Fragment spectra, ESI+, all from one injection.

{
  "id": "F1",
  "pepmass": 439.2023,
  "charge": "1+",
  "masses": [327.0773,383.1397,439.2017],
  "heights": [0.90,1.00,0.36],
  "label": ["C18H16O4P+","C22H24O4P+ loss of C4H8","C26H32O4P+ precursor"]
}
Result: Ion C26H32O4P+, likely [M+H]+ of C26H31O4P; structure open. Elutes at 10.7 min.
Structure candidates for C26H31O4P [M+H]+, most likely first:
  bis(4-tert-butylphenyl) phenyl phosphate, CC(C)(C)c1ccc(OP(=O)(Oc2ccccc2)Oc2ccc(C(C)(C)C)cc2)cc1: 30%
  bis(2-tert-butylphenyl) phenyl phosphate, CC(C)(C)c1ccccc1OP(=O)(Oc1ccccc1)Oc1ccccc1C(C)(C)C: 12%
  (2,4-ditert-butylphenyl) diphenyl phosphate, CC(C)(C)c1ccc(OP(=O)(Oc2ccccc2)Oc2ccccc2)c(C(C)(C)C)c1: 3%
  other: 55%

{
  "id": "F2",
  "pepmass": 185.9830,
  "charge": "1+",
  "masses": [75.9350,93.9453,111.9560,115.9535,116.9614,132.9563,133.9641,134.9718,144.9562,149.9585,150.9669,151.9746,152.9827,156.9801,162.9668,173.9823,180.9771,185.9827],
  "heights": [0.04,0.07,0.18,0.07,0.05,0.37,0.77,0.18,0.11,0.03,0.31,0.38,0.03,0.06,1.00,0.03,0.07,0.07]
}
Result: Reads as inorganic or metal-containing ion. Elutes at 8.2 min.

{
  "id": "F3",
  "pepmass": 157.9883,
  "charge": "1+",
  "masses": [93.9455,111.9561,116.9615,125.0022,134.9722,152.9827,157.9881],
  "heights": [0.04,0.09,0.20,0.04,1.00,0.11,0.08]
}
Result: Reads as inorganic or metal-containing ion. Elutes at 9.2 min.

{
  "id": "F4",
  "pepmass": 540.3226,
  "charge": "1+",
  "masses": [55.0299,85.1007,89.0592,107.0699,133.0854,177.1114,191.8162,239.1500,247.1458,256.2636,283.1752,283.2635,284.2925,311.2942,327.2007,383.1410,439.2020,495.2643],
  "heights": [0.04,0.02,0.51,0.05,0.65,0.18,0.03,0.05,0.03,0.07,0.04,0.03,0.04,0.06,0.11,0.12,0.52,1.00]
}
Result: Precursor loses C2H7N to 495.2643. No confident formula. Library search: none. Elutes at 11.1 min.

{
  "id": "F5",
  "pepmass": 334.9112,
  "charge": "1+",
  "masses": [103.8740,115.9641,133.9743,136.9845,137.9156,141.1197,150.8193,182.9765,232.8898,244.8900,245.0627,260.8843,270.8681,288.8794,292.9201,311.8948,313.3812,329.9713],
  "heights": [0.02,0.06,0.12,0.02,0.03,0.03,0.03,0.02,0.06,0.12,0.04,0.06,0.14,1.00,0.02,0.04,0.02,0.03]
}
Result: Reads as inorganic or metal-containing ion. Elutes at 7.8 min.

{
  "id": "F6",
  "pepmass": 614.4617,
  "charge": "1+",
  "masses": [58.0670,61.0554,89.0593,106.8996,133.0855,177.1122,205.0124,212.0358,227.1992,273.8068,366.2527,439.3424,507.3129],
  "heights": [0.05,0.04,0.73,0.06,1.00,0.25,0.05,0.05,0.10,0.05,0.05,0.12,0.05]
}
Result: No confident formula. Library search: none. Elutes at 11.2 min.

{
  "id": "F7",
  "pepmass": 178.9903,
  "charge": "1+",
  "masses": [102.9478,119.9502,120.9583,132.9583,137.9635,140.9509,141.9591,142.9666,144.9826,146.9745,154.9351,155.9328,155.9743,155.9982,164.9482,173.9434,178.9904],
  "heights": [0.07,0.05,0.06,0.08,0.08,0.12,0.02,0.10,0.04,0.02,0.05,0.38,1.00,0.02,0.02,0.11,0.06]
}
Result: Reads as inorganic or metal-containing ion. Elutes at 7.8 min.

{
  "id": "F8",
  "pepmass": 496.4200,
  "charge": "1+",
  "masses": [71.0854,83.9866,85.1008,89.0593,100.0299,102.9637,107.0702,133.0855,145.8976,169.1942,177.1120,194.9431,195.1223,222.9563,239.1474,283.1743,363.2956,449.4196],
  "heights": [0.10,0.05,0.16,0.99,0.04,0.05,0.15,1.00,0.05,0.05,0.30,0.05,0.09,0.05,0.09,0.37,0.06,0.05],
  "label": ["C5H11+","","C6H13+","","","","C4H11O3+","","","C12H25+","","","C8H19O5+","","C10H23O6+","C12H27O7+","",""]
}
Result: Ion C26H58NO7+, likely [M+NH4]+ of C26H54O7; structure open. Elutes at 10.1 min.
Structure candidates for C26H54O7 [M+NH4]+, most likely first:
  3,6,9,12,15,18-Hexaoxadotriacontan-1-ol, CCCCCCCCCCCCCCOCCOCCOCCOCCOCCOCCO: 30%
  CCCCCCCCCCCCC(C)OCCOCCOCCOCCOCCOCCO (in silico): 7%
  other: 63%

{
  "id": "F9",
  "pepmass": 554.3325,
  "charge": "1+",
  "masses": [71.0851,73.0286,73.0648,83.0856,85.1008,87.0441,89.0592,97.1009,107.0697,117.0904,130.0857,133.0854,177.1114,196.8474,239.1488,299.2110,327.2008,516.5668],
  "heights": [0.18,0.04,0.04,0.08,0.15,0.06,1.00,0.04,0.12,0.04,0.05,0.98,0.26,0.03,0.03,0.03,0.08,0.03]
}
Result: Ranked ion formulas (unconfirmed): C29H48NO9+, score 0.17. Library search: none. Elutes at 10.9 min.

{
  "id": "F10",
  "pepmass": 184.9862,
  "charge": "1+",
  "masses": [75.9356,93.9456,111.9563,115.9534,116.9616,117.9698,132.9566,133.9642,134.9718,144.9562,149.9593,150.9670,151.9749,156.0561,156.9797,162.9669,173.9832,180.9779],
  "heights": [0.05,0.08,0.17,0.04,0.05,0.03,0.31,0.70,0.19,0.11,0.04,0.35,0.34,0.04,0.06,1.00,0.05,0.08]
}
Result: Reads as inorganic or metal-containing ion. Elutes at 9.9 min.

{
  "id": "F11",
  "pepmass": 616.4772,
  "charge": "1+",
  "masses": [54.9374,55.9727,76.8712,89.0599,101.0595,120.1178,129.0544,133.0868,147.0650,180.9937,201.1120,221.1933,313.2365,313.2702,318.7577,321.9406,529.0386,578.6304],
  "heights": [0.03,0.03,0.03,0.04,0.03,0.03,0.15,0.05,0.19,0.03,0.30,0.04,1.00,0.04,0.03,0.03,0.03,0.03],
  "label": ["","","","","","","C6H9O3+","","C6H11O4+","","C10H17O4+","","C18H33O4+","","","","",""]
}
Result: Ion C34H66NO8+, likely [M+NH4]+ of C34H62O8; structure open. Elutes at 11.3 min.

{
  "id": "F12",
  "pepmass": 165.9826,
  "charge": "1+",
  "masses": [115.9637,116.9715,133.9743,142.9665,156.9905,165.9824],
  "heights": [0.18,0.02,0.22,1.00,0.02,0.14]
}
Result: Reads as inorganic or metal-containing ion. Elutes at 7.6 min.

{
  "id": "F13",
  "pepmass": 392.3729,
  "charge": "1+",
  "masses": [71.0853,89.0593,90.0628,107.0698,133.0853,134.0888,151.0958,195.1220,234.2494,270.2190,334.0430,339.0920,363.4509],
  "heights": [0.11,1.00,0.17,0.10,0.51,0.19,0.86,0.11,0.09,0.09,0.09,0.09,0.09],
  "label": ["C5H11+","","","C4H11O3+","","","C6H15O4+","","","","","",""]
}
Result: Tentative composition C22H50NO4+. The call may need more than this one scan. Elutes at 10.7 min.
Structure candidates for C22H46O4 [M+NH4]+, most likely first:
  2-[2-(2-hexadecoxyethoxy)ethoxy]ethanol, CCCCCCCCCCCCCCCCOCCOCCOCCO: 30%
  other: 70%

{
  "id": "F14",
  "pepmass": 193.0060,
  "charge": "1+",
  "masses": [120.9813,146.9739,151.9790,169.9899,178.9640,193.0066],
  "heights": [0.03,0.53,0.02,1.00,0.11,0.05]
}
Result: Reads as inorganic or metal-containing ion. Elutes at 7.8 min.

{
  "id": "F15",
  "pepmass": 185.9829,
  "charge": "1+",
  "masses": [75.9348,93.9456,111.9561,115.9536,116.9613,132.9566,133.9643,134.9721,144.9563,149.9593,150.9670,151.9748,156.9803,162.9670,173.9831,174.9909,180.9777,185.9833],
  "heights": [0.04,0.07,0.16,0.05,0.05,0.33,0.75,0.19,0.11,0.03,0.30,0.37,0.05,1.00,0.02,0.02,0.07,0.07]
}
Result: Reads as inorganic or metal-containing ion. Elutes at 9.0 min.

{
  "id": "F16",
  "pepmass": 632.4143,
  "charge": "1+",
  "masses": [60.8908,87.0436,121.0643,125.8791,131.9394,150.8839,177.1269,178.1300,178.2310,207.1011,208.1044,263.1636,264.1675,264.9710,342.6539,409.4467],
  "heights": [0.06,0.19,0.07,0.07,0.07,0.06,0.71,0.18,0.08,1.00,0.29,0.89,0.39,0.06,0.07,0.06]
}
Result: No confident formula. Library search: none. Elutes at 9.9 min.

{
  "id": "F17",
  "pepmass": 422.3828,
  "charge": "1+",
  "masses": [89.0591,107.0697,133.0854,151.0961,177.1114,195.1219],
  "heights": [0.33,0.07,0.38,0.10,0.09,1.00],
  "label": ["","C4H11O3+","","C6H15O4+","","C8H19O5+"]
}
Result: [M+NH4]+ of C23H48O5; a weak lead is 2-[2-[2-(2-pentadecoxyethoxy)ethoxy]ethoxy]ethanol, CCCCCCCCCCCCCCCOCCOCCOCCOCCO or something close to it. Elutes at 10.4 min.
Structure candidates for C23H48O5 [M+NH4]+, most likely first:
  2-[2-[2-(2-pentadecoxyethoxy)ethoxy]ethoxy]ethanol, CCCCCCCCCCCCCCCOCCOCCOCCOCCO: 38%
  other: 62%

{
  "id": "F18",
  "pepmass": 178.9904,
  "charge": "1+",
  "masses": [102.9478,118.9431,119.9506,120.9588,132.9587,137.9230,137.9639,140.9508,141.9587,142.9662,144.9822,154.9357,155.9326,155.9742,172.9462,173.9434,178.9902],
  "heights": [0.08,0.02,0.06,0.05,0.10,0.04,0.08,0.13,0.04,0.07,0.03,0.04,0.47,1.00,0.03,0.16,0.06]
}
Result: Reads as inorganic or metal-containing ion. Elutes at 9.1 min.

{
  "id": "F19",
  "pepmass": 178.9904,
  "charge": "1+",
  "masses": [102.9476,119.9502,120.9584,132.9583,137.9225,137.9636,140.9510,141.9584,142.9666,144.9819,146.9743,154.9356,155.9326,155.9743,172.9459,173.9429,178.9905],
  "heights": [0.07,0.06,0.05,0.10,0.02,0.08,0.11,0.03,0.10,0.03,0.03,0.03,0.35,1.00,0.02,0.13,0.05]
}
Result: Reads as inorganic or metal-containing ion. Elutes at 8.5 min.

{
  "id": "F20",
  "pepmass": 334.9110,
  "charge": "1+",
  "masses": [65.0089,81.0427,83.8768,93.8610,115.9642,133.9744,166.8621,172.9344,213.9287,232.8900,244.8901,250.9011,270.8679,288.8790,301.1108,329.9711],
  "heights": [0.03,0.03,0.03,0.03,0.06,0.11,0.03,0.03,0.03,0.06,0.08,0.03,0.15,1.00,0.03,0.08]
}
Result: Reads as inorganic or metal-containing ion. Elutes at 8.3 min.

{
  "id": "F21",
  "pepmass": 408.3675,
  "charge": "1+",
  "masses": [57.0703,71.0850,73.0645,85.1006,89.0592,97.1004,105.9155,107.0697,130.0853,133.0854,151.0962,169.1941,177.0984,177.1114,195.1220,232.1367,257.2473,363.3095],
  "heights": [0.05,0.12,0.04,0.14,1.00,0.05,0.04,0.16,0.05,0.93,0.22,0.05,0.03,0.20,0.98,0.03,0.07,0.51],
  "label": ["C4H9+","C5H11+","","C6H13+","","C7H13+","","C4H11O3+","","","C6H15O4+","C12H25+","","","C8H19O5+","","","C20H43O5+ loss of C2H7N"]
}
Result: [M+NH4]+ of C22H46O5; a weak lead is 2-[2-[2-(2-tetradecoxyethoxy)ethoxy]ethoxy]ethanol, CCCCCCCCCCCCCCOCCOCCOCCOCCO or something close to it. Class: Organooxygen compounds. Elutes at 10.8 min.
Structure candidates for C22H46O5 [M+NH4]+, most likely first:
  2-[2-[2-(2-tetradecoxyethoxy)ethoxy]ethoxy]ethanol, CCCCCCCCCCCCCCOCCOCCOCCOCCO: 69%
  other: 31%

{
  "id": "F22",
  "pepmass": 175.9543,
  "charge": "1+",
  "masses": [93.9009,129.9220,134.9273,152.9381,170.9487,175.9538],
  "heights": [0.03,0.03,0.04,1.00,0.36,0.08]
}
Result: Reads as inorganic or metal-containing ion. Elutes at 9.9 min.

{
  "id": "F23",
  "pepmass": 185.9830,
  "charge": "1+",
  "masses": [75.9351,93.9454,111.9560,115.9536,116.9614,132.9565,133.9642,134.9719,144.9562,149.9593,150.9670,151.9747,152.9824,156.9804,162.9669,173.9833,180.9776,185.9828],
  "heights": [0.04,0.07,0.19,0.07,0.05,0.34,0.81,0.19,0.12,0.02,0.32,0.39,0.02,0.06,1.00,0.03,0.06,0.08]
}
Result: Reads as inorganic or metal-containing ion. Elutes at 8.6 min.

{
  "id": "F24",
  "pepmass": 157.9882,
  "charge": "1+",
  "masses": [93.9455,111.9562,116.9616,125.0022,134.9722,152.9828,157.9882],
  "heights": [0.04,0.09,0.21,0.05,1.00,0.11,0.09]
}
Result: Reads as inorganic or metal-containing ion. Elutes at 8.6 min.

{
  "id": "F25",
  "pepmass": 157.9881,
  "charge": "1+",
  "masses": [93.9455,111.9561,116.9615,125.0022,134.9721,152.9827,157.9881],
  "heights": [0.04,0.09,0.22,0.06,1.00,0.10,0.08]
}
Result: Reads as inorganic or metal-containing ion. Elutes at 7.7 min.

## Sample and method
Mass spectrometer: LTQ Orbitrap Elite
Study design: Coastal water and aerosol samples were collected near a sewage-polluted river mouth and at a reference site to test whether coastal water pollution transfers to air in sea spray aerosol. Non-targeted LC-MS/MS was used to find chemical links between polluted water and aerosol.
Run type: blank
Project: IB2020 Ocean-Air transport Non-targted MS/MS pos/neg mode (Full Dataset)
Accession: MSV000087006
